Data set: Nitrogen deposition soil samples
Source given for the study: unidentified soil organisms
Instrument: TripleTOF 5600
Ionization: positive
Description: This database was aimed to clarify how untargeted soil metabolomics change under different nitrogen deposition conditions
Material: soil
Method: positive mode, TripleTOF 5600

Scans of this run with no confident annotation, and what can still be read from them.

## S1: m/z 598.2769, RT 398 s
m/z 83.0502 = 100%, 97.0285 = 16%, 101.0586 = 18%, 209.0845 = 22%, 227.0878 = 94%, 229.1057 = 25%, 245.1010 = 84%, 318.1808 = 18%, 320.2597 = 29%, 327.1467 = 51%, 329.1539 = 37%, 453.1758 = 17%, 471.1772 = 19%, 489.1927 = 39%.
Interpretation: Small ions: 83.0502 C5H7O+. Candidate ion formulas, none certain: C29H45NO10P+, score 0.19. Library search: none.

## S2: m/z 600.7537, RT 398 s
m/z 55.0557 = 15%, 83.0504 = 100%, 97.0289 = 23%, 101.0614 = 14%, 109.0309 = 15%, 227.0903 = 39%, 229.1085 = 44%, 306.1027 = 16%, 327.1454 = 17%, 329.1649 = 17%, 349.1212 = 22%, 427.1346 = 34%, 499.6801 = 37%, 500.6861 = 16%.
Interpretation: Small ions: 83.0504 C5H7O+, 55.0557 C4H7+. Formula: undetermined. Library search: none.

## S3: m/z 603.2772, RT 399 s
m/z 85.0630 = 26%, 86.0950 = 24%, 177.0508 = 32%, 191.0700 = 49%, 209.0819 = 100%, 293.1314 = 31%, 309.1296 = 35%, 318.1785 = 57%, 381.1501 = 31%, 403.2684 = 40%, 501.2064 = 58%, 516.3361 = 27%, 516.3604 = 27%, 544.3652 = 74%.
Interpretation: Small ions: 86.0950 C5H12N+. Commonly read as 86.0950 (leucine or isoleucine immonium), though other structures fit. Formula: undetermined. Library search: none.

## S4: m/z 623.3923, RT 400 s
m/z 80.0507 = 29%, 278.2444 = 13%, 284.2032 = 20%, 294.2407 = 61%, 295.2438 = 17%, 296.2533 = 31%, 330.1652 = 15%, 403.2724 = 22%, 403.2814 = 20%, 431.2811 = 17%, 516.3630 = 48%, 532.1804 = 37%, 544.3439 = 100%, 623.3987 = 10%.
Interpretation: Small ions: 80.0507 C5H6N+. Formula: undetermined. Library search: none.

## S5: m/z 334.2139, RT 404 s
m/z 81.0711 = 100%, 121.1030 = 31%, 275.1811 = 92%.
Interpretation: Best ion formula, uncertain: C18H33KNO2+. Another ion of the same compound would help confirm this.

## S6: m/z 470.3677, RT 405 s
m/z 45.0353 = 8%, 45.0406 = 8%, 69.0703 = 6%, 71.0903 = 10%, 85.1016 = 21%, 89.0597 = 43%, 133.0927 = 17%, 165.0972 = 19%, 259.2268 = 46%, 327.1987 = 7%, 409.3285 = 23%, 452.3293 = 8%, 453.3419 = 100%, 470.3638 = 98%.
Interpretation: Losses from the precursor: NH3 to 453.3419. Small ions: 89.0597 C4H9O2+, 85.1016 C6H13+, 69.0703 C5H9+. Commonly read as 89.0597 (polyethylene glycol unit), though other structures fit. Formula: undetermined. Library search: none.

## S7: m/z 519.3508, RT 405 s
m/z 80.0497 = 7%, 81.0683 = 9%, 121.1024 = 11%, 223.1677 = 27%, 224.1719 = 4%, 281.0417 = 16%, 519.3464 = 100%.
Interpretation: Small ions: 121.1024 C9H13+, 80.0497 C5H6N+. Formula: undetermined. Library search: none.

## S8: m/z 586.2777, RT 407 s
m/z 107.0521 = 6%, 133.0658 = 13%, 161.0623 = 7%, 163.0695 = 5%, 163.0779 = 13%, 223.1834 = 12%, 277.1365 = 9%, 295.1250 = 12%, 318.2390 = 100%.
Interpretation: Best ion formula, uncertain: C35H40NO7+. This scan alone may not settle the call.

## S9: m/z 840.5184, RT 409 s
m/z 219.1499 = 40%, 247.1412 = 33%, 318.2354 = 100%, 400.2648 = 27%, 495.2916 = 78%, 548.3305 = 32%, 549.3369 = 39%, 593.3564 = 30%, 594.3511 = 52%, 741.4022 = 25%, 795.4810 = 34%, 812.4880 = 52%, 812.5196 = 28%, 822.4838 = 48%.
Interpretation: Losses from the precursor: CO to 812.5196, C2H4 to 812.4880. Formula: undetermined. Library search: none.

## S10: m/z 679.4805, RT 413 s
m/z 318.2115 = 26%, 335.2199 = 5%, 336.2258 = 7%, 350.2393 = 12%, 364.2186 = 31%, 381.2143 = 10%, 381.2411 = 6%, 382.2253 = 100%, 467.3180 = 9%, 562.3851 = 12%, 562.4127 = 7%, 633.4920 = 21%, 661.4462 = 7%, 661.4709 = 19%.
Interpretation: Losses from the precursor: H2O to 661.4709. Candidate ion formulas, none certain: C38H68N2O6P+, score 0.13. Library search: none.

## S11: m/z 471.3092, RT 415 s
m/z 119.0845 = 36% C9H11+, 121.1003 = 39% C9H13+, 159.1169 = 39% C12H15+, 187.1480 = 46% C14H19+, 189.1618 = 42%, 201.1629 = 100% C15H21+, 205.1596 = 53% C14H21O+, 247.1684 = 56% C16H23O2+, 407.2942 = 50% C28H39O2+ (CH2O2 + H2O lost), 407.3276 = 60%, 425.3053 = 43% C28H41O3+ (CH2O2 lost), 425.3450 = 39%, 453.2977 = 91% C29H41O4+ (H2O lost), 453.3368 = 33%.
Interpretation: Best ion formula, uncertain: C29H43O5+. (p = 0.86)

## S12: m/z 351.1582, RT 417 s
m/z 233.0946 = 16% C17H13O+, 245.1012 = 14%, 257.0991 = 20%, 261.0902 = 22% C18H13O2+ (C4H10O2 lost), 277.1183 = 14%, 289.0810 = 40%, 290.0951 = 72%, 293.1133 = 18%, 304.1021 = 20%, 306.0863 = 19%, 320.1394 = 58%, 321.1118 = 22% C20H17O4+ (C2H6 lost), 336.1339 = 100%, 351.1571 = 67% C22H23O4+ (precursor).
Interpretation: Best ion formula, uncertain: C22H23O4+. (p = 0.60).
Structure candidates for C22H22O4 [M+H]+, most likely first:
- 5,6,11,12-tetramethoxy-1,4-dihydrotetracene, COc1c2c(c(OC)c3c(OC)c4ccccc4c(OC)c13)CC=CC2 0.07
- Floricolin S, COc1ccc(-c2c(OC)cc(-c3ccccc3)c(OC)c2OC)cc1 0.05
- 1-[2-(2,4-dimethoxyphenyl)phenyl]-2,4-dimethoxybenzene, COc1ccc(-c2ccccc2-c2ccc(OC)cc2OC)c(OC)c1 0.04
- 1,4-dimethoxy-2,5-bis(4-methoxyphenyl)benzene, COc1ccc(-c2cc(OC)c(-c3ccc(OC)cc3)cc2OC)cc1 0.03
- not listed 0.81

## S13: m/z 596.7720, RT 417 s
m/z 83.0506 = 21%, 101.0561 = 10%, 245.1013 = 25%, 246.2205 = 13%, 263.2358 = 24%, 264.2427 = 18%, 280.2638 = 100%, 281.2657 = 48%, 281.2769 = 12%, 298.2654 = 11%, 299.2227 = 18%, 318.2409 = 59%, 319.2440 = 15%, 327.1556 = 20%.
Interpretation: Small ions: 83.0506 C5H7O+. Formula: undetermined. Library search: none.

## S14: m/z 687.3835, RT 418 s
m/z 280.2675 = 16%, 296.2566 = 4%, 373.1878 = 28% C18H29O8+, 390.2325 = 10%, 390.2917 = 2%, 409.1890 = 10% C21H29O8+, 687.3837 = 100% C40H56NaO8+ (precursor).
Interpretation: Likely formula C40H56O8 ([M+Na]+, ion C40H56NaO8+). Likely class: Prenol lipids. Another ion of the same compound would help confirm this. (p = 0.87)

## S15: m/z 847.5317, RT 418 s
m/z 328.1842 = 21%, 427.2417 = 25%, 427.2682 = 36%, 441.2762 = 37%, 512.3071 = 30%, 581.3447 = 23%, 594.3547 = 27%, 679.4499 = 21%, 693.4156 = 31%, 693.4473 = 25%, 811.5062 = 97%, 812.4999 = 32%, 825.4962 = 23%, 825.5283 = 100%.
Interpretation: Losses from the precursor: H2O + NH3 to 812.4999, 2 H2O to 811.5062. Formula: undetermined. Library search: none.

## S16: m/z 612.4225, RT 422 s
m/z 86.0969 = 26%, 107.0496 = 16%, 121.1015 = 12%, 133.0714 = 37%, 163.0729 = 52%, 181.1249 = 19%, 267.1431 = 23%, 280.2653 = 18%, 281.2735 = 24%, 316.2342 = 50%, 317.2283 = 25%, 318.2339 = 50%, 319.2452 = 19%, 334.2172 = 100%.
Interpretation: Small ions: 121.1015 C9H13+, 86.0969 C5H12N+. Commonly read as 86.0969 (leucine or isoleucine immonium), though other structures fit. Formula: undetermined. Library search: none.

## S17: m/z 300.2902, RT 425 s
m/z 57.0729 = 22%, 69.0709 = 23% C5H9+, 71.0869 = 25% C5H11+, 79.0543 = 24% C6H7+, 81.0702 = 27% C6H9+, 83.0856 = 23% C6H11+, 95.0881 = 29%, 111.0804 = 37% C7H11O+, 121.0309 = 55%, 123.1181 = 17% C9H15+, 135.1159 = 57% C10H15+, 149.0230 = 61%, 247.2407 = 31% C18H31+ (2 H2O + NH3 lost), 282.2757 = 100%.
Interpretation: Ion formula C18H38NO2+; adduct and structure open. (p = 1.00)

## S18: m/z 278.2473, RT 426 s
m/z 67.0555 = 58% C5H7+, 79.0555 = 43% C6H7+, 81.0703 = 100% C6H9+, 93.0707 = 27% C7H9+, 95.0856 = 70% C7H11+, 105.0699 = 16% C8H9+, 109.1027 = 46% C8H13+, 121.1015 = 24% C9H13+, 131.0857 = 17% C10H11+, 135.1165 = 29% C10H15+, 149.0223 = 18%, 149.1323 = 20% C11H17+, 243.2093 = 16% C18H27+ (H2O + NH3 lost), 261.2160 = 52%.
Interpretation: Tentatively the lipid FA 18:3 amide (C18H31NO, [M+H]+). (p = 0.66)

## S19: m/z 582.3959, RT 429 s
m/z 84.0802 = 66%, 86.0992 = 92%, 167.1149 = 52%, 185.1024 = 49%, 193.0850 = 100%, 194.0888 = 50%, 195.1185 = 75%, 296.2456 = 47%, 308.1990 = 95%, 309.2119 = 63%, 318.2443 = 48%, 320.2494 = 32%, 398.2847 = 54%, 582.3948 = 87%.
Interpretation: Small ions: 84.0802 C5H10N+. Commonly read as 84.0802 (lysine or pipecolate immonium), though other structures fit. Formula: undetermined. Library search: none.

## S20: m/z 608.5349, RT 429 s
m/z 261.2212 = 5% C18H29O+, 279.2315 = 28% C18H31O2+, 296.2587 = 100% C18H34NO2+, 405.3156 = 11%, 423.3257 = 11% C24H43N2O4+, 433.3103 = 9%, 451.3208 = 10%, 469.3301 = 9%.
Interpretation: Best ion formula, uncertain: C36H70N3O4+. Another ion of the same compound would help confirm this. (p = 0.81)

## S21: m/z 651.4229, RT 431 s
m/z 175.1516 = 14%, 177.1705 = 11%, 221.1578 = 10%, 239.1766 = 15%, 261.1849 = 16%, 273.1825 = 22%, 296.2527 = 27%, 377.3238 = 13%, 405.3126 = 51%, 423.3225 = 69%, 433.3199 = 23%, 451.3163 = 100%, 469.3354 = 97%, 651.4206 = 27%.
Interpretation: Formula: undetermined. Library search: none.

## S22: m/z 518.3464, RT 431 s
m/z 121.1046 = 5%, 175.1503 = 5%, 177.1609 = 5%, 187.1487 = 6% C14H19+, 189.1613 = 9%, 227.1796 = 9% C17H23+, 263.1647 = 6% C16H23O3+, 279.2190 = 4%, 363.3003 = 8%, 381.2487 = 4%, 409.3102 = 100% C28H41O2+, 437.3120 = 10%, 455.3106 = 34%, 518.3467 = 35% C30H48NO6+ (precursor).
Interpretation: Best ion formula, uncertain: C30H48NO6+. (p = 0.57)

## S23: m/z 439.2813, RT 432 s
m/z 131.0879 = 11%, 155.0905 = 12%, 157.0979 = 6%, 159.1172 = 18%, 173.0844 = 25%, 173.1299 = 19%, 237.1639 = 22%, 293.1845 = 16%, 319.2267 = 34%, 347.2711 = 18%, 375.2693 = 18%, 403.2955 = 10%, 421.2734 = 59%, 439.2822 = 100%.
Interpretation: Losses from the precursor: H2O to 421.2734. Small ions: 159.1172 C12H15+. Formula: undetermined. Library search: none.

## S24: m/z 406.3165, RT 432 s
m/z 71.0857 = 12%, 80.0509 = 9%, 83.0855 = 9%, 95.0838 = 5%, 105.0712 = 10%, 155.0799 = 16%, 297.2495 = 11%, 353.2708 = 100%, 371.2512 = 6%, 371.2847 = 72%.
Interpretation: Small ions: 83.0855 C6H11+, 80.0509 C5H6N+, 71.0857 C5H11+. Formula: undetermined. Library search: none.

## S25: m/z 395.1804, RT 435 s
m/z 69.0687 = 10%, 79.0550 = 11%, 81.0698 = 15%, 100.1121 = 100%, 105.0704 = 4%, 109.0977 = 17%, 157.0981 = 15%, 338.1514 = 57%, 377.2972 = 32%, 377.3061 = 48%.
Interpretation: Small ions: 100.1121 C6H14N+, 79.0550 C6H7+, 69.0687 C5H9+. Formula: undetermined. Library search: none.

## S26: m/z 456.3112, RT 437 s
m/z 121.0979 = 17%, 155.0942 = 28%, 229.1242 = 29% C15H17O2+, 237.1565 = 24%, 345.2531 = 47%, 357.2574 = 24% C27H33+ (CH9NO4 lost), 375.2623 = 25%, 377.2917 = 25%, 391.2610 = 100% C27H35O2+ (CH7NO2 lost), 391.2834 = 19% C24H39O4+ (C4H3N lost), 392.2941 = 25% C27H38NO+ (CH2O2 + H2O lost), 403.2639 = 67% C28H35O2+ (2 H2O + NH3 lost), 410.3526 = 45%, 439.2783 = 27%.
Interpretation: Best ion formula, uncertain: C28H42NO4+. (p = 0.60)

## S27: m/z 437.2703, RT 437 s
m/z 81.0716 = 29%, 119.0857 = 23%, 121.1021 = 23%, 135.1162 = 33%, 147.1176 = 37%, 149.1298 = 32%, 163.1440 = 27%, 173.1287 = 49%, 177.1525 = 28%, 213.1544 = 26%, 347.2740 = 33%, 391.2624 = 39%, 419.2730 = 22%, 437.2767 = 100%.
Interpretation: Small ions: 147.1176 C11H15+, 121.1021 C9H13+, 119.0857 C9H11+. Formula: undetermined. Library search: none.

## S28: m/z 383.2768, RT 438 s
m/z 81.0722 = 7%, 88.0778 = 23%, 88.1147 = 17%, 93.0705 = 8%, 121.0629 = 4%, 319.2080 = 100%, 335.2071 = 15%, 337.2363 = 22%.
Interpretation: Best ion formula, uncertain: C22H39O5+. Another ion of the same compound would help confirm this. Much of the strong signal is not assigned to this ion.

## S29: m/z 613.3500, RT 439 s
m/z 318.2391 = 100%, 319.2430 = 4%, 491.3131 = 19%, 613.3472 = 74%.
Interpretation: Likely formula C37H50O6 ([M+Na]+, ion C37H50NaO6+). Another ion of the same compound would help confirm this. (p = 0.79)
